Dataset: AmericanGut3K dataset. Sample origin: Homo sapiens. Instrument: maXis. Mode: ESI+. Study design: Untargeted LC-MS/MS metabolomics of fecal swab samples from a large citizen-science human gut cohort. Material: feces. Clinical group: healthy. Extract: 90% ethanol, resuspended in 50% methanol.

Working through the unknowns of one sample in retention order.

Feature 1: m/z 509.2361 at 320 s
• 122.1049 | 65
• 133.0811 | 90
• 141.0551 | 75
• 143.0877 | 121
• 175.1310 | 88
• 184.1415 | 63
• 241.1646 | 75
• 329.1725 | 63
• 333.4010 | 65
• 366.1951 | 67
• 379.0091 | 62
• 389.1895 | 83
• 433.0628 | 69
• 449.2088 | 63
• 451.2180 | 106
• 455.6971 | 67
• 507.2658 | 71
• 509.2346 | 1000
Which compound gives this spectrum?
Ion formula probably C24H38NaO10+. This scan alone may not settle the call.

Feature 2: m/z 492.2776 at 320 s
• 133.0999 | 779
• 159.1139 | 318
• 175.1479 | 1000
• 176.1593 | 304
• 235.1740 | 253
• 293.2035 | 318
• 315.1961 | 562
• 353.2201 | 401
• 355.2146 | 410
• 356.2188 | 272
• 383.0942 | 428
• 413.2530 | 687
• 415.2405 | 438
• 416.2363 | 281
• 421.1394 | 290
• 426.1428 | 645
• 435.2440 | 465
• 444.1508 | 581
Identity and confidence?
Ion formula probably C27H42NO5S+.

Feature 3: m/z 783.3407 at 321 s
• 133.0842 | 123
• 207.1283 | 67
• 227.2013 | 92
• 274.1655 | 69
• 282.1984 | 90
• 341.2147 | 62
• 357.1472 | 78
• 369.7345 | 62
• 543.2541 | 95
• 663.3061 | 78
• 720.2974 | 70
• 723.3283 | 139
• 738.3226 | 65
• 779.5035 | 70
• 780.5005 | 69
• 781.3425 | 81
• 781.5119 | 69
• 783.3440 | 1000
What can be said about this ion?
Ion formula probably C36H56NaO17+. This scan alone may not settle the call.

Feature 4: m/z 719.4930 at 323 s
• 147.1149 | 83
• 171.1378 | 140 <C10H19O2+>
• 175.1518 | 53
• 177.1171 | 52
• 211.1456 | 40
• 215.1733 | 41
• 297.1797 | 41
• 337.2495 | 47
• 339.2691 | 68 <C24H35O+>
• 355.2636 | 171 <C24H35O2+>
• 357.2786 | 1000 <C24H37O2+>
• 358.2820 | 351
• 373.2713 | 109
• 375.2918 | 101
• 410.3198 | 48
• 419.1771 | 69
• 537.2835 | 52 <C23H46NaO12+>
• 717.4013 | 66
Annotation?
Ion formula probably C36H72NaO12+. This ion alone may not settle the call. Estimated probability 0.54.

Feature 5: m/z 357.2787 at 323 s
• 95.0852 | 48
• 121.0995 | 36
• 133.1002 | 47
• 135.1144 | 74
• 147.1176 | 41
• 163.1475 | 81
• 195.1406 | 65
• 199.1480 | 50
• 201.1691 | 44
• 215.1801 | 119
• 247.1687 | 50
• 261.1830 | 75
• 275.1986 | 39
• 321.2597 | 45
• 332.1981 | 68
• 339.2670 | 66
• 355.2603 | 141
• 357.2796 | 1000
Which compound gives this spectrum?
The ion is C24H37O2+.

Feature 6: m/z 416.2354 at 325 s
• 79.0523 | 28
• 81.0695 | 22
• 93.0703 | 21
• 105.0688 | 65 <C8H9+>
• 106.0741 | 16
• 119.0857 | 156 <C9H11+>
• 121.1026 | 17
• 133.1008 | 103
• 147.1175 | 24
• 175.0214 | 12
• 175.1483 | 1000 <C13H19+>
• 176.1486 | 163
• 193.1558 | 13
• 235.1662 | 15
• 295.1938 | 14
• 356.2755 | 12
• 369.2339 | 14
• 416.2367 | 148 <C23H34N3O2S+ (precursor)>
Annotation?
Tentatively Cc1cc(C(C)(C)C)cc(C)c1CN1CCN(c2ccc(S(N)(=O)=O)cc2)CC1 (C23H33N3O2S, [M+H]+). Estimated probability 0.53.
Ranked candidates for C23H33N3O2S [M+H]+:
- 53% Cc1cc(C(C)(C)C)cc(C)c1CN1CCN(c2ccc(S(N)(=O)=O)cc2)CC1
- 47% other

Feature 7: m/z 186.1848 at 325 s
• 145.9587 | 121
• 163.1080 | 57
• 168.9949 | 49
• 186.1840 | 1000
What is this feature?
Ion formula probably C11H24NO+.

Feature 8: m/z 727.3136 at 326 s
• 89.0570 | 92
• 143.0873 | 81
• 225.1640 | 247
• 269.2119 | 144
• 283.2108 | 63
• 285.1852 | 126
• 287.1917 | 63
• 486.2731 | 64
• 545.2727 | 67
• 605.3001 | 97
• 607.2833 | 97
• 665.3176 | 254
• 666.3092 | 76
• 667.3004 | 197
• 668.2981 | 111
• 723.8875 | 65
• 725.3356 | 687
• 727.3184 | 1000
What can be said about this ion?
Ion formula probably C33H52NaO16+. This ion alone may not settle the call.

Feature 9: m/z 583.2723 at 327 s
• 101.0595 | 111 <C5H9O2+>
• 131.0837 | 68
• 159.1148 | 58
• 171.1472 | 59
• 199.1747 | 44
• 201.1659 | 97
• 217.1398 | 56
• 221.1390 | 55 <C10H21O5+>
• 227.2015 | 62 <C14H27O2+>
• 403.2077 | 153 <C21H32NaO6+>
• 461.2571 | 71 <C19H41O12+>
• 463.2332 | 114 <C25H35O8+>
• 521.2715 | 79 <C26H42NaO9+ loss of CH2O3>
• 523.2554 | 280 <C27H39O10+ loss of H5NaO2>
• 524.2484 | 59
• 581.2260 | 57
• 581.2975 | 377
• 583.2752 | 1000 <C27H44NaO12+ (precursor)>
What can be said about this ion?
Ion formula probably C27H44NaO12+. Estimated probability 0.60.

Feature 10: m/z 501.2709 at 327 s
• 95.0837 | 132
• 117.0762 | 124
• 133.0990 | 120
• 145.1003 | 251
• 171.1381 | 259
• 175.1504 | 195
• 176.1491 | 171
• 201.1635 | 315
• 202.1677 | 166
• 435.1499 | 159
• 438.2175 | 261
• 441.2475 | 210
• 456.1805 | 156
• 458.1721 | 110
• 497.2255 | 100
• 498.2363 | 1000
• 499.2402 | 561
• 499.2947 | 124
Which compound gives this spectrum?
Ion formula probably C25H41O10+. This scan alone may not settle the call. Much of the strong signal is not assigned to this ion.

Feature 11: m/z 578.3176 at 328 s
• 95.0872 | 312
• 119.0831 | 445
• 121.1016 | 252 <C9H13+>
• 131.0842 | 275 <C10H11+>
• 133.1013 | 564
• 145.1007 | 326 <C11H13+>
• 185.1310 | 239 <C14H17+>
• 261.1891 | 353
• 275.1987 | 266 <C18H27O2+>
• 319.2258 | 289 <C20H31O3+>
• 379.2421 | 482
• 381.2286 | 271
• 441.2488 | 564 <C23H37O8+>
• 461.2559 | 257 <C19H41O12+>
• 499.2961 | 519
• 501.2673 | 1000 <C25H41O10+ loss of C2H7NO2>
• 521.2736 | 707
• 575.3710 | 395
Identity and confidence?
Ion formula probably C27H48NO12+. This scan alone may not settle the call. Estimated probability 0.78.

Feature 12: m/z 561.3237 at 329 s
• 117.0698 | 107 <C9H9+>
• 131.0848 | 81 <C10H11+>
• 147.1186 | 165
• 173.1317 | 73 <C13H17+>
• 201.1636 | 227 <C15H21+>
• 227.2053 | 182
• 259.2027 | 145 <C16H28NaO+>
• 260.2124 | 81 <C18H28O+•>
• 261.1849 | 281 <C17H25O2+>
• 319.2206 | 96
• 439.2654 | 106
• 440.2775 | 77 <C24H40O7+•>
• 441.2512 | 83
• 499.2872 | 79
• 501.2625 | 98
• 502.2817 | 98
• 559.3218 | 72
• 561.3265 | 1000
Annotation?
Ion formula probably C26H50NaO11+. This scan alone may not settle the call. Estimated probability 0.69.

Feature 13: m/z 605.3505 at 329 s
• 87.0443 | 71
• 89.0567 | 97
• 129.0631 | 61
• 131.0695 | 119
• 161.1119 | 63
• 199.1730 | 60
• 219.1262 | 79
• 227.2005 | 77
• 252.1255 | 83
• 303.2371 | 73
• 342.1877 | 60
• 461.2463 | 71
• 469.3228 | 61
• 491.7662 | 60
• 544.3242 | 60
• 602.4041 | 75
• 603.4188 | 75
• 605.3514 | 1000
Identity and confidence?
The ion is C28H54NaO12+. This scan alone may not settle the call.

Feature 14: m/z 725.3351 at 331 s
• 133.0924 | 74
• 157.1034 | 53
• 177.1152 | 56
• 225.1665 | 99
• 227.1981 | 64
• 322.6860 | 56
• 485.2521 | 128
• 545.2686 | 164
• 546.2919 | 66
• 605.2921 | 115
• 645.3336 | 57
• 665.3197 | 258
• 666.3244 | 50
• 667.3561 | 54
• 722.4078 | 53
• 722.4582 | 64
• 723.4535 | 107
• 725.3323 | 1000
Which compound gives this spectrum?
Ion formula probably C34H54NaO15+.

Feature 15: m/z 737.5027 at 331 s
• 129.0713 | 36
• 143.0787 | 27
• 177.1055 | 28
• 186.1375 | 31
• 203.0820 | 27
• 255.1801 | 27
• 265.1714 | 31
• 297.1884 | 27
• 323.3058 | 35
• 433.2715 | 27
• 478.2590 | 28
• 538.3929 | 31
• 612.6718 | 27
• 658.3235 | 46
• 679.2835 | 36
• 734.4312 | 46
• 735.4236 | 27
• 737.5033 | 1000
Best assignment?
Ion formula probably C36H74NaO13+. This ion alone may not settle the call.

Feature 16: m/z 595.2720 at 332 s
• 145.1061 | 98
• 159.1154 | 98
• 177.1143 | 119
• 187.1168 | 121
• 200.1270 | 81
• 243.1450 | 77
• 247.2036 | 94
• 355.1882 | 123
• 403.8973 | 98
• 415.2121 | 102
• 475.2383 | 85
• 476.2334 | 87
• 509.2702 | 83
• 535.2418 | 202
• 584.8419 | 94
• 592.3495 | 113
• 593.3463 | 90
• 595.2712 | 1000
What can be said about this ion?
Ion formula probably C28H44NaO12+. This scan alone may not settle the call.

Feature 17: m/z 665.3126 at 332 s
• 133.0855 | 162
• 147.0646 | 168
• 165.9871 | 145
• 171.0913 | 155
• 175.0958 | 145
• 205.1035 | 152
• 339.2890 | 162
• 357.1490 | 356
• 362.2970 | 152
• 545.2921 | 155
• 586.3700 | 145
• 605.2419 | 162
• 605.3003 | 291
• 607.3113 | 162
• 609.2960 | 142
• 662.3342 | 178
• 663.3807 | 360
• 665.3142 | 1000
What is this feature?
Ion formula probably C32H50NaO13+. This scan alone may not settle the call.

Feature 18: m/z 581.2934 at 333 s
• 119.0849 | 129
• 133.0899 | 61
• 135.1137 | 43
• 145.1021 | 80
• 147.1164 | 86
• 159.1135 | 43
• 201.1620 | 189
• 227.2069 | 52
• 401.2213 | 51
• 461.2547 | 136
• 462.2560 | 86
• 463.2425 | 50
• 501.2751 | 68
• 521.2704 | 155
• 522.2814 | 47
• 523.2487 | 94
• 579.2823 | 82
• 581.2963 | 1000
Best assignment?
Ion formula probably C30H45O11+. This scan alone may not settle the call.

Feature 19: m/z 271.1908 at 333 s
• 79.0538 | 105 <C6H7+>
• 81.0694 | 369 <C6H9+>
• 83.0754 | 70
• 95.0856 | 1000 <C7H11+>
• 96.0902 | 127
• 109.0999 | 134
• 110.1016 | 44
• 113.0999 | 88
• 151.1108 | 66 <C10H15O+>
• 151.1479 | 565 <C11H19+>
• 152.1489 | 163
• 195.1181 | 53
• 210.1875 | 55
• 211.1689 | 46 <C13H23O2+ loss of C2H4O2>
• 212.0683 | 55
• 216.1151 | 77
• 271.1907 | 55 <C15H27O4+ (precursor)>
Best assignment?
Ion C15H27O4+, likely [M+H]+ of C15H26O4; structure open. Estimated probability 0.90.

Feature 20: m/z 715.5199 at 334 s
• 117.0914 | 1000 <C6H13O2+>
• 145.1011 | 128 <C11H13+>
• 171.1419 | 132
• 175.1326 | 788 <C9H19O3+>
• 233.1744 | 490 <C12H25O4+>
• 291.2148 | 233 <C15H31O5+>
• 297.1864 | 168
• 326.2736 | 101
• 327.2142 | 296 <C18H31O5+>
• 349.2547 | 137
• 371.1620 | 296
• 403.2012 | 99
• 407.2996 | 132 <C21H43O7+>
• 419.2311 | 149
• 712.3796 | 88
• 713.3085 | 99
• 713.3482 | 162
• 715.5239 | 302 <C36H75O13+ (precursor)>
Identity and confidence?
Likely PPG (12), CC(O)COC(C)COC(C)COC(C)COC(C)COC(C)COC(C)COC(C)COC(C)COC(C)COC(C)COC(C)CO (C36H74O13, [M+H]+). Estimated probability 0.83.
Ranked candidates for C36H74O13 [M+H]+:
- 83% PPG (12), CC(O)COC(C)COC(C)COC(C)COC(C)COC(C)COC(C)COC(C)COC(C)COC(C)COC(C)COC(C)CO
- 17% other

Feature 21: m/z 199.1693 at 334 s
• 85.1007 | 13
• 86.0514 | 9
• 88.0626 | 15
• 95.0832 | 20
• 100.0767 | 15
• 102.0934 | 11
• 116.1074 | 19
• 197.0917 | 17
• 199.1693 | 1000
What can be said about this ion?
Ion C12H23O2+, likely [M+H]+ of C12H22O2; structure open.

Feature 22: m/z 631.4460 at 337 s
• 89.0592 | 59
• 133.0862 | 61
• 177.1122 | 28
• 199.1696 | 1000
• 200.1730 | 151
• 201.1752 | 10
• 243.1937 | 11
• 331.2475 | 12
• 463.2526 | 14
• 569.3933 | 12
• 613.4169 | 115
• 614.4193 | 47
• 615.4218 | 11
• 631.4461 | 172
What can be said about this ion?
By mass alone: 89.0592 C4H9O2+.

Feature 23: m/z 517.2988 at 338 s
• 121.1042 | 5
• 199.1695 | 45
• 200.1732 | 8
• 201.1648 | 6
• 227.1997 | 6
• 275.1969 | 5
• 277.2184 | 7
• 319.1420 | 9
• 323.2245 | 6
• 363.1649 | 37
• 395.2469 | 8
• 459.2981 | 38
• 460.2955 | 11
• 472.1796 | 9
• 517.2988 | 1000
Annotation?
The ion is C24H46NaO10+. This scan alone may not settle the call.

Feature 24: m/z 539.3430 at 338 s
• 87.0431 | 62 <C4H7O2+>
• 89.0599 | 25
• 103.0387 | 17
• 133.0847 | 27
• 177.1118 | 18
• 199.1694 | 1000 <C12H23O2+>
• 200.1740 | 102
• 331.2485 | 13
• 525.3643 | 131
• 526.3727 | 13
Annotation?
Ion formula probably C26H51O11+. This ion alone may not settle the call. Estimated probability 0.72.

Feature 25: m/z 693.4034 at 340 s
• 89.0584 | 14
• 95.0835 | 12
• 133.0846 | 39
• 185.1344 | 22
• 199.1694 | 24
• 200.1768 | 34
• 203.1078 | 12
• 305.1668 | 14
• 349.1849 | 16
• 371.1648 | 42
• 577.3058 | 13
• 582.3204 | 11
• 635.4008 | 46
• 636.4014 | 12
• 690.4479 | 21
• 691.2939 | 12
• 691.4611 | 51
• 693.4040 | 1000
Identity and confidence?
Ion formula probably C32H62NaO14+. This ion alone may not settle the call.
